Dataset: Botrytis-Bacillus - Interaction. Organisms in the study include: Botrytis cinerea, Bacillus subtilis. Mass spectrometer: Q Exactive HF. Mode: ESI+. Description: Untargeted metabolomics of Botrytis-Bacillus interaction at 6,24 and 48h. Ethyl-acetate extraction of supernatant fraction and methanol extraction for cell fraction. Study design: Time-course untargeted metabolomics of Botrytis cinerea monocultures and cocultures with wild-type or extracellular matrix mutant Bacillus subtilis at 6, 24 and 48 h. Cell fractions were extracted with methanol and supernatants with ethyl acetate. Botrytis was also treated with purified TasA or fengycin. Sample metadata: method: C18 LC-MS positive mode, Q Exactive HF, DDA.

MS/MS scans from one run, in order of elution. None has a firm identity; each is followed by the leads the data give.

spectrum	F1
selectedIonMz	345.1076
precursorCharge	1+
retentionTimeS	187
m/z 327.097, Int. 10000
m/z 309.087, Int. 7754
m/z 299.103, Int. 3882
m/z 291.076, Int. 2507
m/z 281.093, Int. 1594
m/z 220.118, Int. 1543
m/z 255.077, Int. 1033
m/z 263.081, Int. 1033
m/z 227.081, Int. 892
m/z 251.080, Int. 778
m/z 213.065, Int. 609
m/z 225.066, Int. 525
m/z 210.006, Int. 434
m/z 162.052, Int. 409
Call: Ion C17H17N2O6+, likely [M+H]+ of C17H16N2O6; structure open.

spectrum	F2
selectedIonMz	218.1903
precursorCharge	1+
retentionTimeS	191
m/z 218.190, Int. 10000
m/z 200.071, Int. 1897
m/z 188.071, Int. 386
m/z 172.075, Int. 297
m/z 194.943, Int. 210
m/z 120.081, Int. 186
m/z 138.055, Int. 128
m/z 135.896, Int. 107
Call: By mass alone: 120.081 C8H10N+. No formula scored well. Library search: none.

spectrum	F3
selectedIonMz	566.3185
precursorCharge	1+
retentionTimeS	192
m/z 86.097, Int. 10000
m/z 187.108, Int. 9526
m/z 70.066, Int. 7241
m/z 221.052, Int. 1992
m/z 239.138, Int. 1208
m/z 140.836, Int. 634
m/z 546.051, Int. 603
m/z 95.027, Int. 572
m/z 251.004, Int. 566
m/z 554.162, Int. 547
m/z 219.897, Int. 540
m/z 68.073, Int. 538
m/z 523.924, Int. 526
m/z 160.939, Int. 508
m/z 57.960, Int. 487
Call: Ion C27H44N5O8+, likely [M+H]+ of C27H43N5O8; structure open. This ion alone may not settle the call. Estimated probability 0.77.
Assigned peaks: 70.066 = C4H8N+ | 86.097 = C5H12N+ | 187.108 = C8H15N2O3+ | 221.052 = C5H9N4O6+ | 239.138 = C10H17N5O2+•

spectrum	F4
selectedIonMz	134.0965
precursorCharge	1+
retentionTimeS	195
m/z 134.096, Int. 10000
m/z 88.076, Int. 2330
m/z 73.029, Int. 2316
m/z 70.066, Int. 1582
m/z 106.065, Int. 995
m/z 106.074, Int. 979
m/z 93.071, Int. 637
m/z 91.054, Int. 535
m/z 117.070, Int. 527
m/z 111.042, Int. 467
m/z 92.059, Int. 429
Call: The ion is C9H12N+.

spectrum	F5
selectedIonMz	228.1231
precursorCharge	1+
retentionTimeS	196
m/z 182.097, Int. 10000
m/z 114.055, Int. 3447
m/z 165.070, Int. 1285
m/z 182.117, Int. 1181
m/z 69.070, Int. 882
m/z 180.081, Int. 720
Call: Best ion formula, uncertain: C11H18NO4+.

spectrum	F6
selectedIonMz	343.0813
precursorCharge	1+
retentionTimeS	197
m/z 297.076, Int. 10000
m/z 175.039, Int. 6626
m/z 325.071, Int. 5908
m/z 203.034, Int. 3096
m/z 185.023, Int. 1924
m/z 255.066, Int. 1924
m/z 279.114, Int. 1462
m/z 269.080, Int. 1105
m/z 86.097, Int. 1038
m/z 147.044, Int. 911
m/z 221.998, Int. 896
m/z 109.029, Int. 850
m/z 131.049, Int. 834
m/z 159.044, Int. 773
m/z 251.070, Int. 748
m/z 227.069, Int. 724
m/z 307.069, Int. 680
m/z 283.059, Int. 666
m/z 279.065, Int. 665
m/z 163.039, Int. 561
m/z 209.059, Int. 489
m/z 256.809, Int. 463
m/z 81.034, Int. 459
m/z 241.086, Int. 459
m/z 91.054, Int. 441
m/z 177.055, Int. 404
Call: Mass differences fit H2O to 325.071, CH2O2 to 297.076. By mass alone: 109.029 C6H5O2+, 86.097 C5H12N+. No formula scored well. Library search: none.

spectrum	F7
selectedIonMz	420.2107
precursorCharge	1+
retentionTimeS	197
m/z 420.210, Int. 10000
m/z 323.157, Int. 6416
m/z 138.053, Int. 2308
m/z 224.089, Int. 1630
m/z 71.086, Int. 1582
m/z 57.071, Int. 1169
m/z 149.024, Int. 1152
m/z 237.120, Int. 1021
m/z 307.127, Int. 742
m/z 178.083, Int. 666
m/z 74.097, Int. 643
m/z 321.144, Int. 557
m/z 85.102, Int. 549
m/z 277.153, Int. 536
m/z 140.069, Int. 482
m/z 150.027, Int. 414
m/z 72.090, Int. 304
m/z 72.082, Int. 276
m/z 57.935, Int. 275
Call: Ion C19H31N3NaO6+, likely [M+Na]+ of C19H31N3O6; structure open. Estimated probability 0.99.
Assigned peaks: 57.071 = C4H9+ | 71.086 = C5H11+ | 72.082 = C4H10N+ | 74.097 = C4H12N+ | 85.102 = C6H13+ | 138.053 = C5H9NNaO2+ | 140.069 = C5H11NNaO2+ | 149.024 = C8H5O3+ | 237.120 = C10H18N2NaO3+ | 277.153 = C13H22N2NaO3+ | 307.127 = C13H20N2NaO5+ | 420.210 = C19H31N3NaO6+ (precursor)

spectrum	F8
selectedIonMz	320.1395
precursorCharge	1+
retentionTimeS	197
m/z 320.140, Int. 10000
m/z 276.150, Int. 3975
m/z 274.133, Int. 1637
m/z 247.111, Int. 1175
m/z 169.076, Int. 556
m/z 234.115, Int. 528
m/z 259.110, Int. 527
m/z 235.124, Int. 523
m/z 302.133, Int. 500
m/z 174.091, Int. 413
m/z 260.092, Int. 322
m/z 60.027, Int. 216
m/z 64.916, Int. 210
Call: Ion C19H18N3O2+, likely [M+H]+ of C19H17N3O2; structure open. Estimated probability 0.71.
Assigned peaks: 169.076 = C11H9N2+ | 174.091 = C11H12NO+ | 234.115 = C16H14N2+• | 235.124 = C16H15N2+ loss of C3H3NO2 | 259.110 = C17H13N3+• | 276.150 = C18H18N3+ loss of CO2 | 320.140 = C19H18N3O2+ (precursor)

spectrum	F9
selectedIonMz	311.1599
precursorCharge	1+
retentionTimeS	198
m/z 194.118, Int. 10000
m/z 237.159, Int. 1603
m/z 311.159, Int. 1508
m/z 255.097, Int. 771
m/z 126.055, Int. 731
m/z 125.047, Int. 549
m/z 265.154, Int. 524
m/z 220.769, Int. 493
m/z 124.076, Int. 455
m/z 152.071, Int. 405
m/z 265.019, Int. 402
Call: Ion C15H23N2O5+, likely [M+H]+ of C15H22N2O5; structure open. Likely class: Carboxylic acids and derivatives. Estimated probability 0.75.
Assigned peaks: 124.076 = C7H10NO+ | 126.055 = C6H8NO2+ | 152.071 = C8H10NO2+ | 194.118 = C11H16NO2+ | 237.159 = C13H21N2O2+ loss of C2H2O3 | 255.097 = C11H15N2O5+ loss of C4H8 | 265.154 = C14H21N2O3+ loss of CH2O2 | 311.159 = C15H23N2O5+ (precursor)

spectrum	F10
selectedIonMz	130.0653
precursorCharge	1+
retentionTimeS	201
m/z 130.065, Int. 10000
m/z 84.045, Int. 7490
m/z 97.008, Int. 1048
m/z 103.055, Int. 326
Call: Best ion formula, uncertain: C9H8N+.

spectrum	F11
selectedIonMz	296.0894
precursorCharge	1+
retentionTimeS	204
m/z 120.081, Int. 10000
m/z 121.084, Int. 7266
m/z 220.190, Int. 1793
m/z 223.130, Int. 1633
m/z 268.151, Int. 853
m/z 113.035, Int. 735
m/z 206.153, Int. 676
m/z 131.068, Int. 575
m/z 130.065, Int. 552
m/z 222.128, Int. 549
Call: The ion is C15H15NNaO4+. This ion alone may not settle the call.

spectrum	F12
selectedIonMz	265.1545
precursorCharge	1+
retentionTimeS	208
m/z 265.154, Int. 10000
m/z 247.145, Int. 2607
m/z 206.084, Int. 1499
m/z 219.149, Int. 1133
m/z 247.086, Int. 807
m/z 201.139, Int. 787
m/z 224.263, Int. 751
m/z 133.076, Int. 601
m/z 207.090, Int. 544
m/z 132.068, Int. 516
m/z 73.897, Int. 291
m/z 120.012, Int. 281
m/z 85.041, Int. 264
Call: Best ion formula, uncertain: C14H21N2O3+. This ion alone may not settle the call. Estimated probability 0.52.
Assigned peaks: 132.068 = C8H8N2+• | 133.076 = C8H9N2+ | 201.139 = C13H17N2+ loss of CH2O2 + H2O | 219.149 = C13H19N2O+ loss of CH2O2 | 247.145 = C14H19N2O2+ loss of H2O | 265.154 = C14H21N2O3+ (precursor)

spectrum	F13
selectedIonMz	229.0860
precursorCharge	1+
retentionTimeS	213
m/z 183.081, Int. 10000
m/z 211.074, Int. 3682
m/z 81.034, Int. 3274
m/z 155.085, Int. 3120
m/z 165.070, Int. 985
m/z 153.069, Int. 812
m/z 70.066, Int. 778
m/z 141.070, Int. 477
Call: Ion C14H13O3+, likely [M+H]+ of C14H12O3; structure open. Estimated probability 0.89.
Assigned peaks: 81.034 = C5H5O+ | 141.070 = C11H9+ loss of C3H4O3 | 153.069 = C12H9+ loss of C2H4O3 | 155.085 = C12H11+ loss of C2H2O3 | 165.070 = C13H9+ loss of CH2O2 + H2O | 183.081 = C13H11O+ loss of CH2O2

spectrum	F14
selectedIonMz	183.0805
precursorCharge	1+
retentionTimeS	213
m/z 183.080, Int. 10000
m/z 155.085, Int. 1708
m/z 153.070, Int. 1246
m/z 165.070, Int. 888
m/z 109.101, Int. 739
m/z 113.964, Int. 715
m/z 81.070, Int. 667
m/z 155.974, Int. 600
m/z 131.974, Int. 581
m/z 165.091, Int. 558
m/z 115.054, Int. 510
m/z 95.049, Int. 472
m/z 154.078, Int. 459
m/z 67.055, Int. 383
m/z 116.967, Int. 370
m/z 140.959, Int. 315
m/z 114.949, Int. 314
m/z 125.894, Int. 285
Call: The ion is C13H11O+. May be an in-source fragment.

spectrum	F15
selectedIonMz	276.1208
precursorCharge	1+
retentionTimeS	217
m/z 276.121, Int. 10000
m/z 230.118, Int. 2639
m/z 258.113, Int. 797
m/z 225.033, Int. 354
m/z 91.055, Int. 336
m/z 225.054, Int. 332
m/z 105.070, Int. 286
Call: The ion is C13H19NNaO4+. This ion alone may not settle the call.
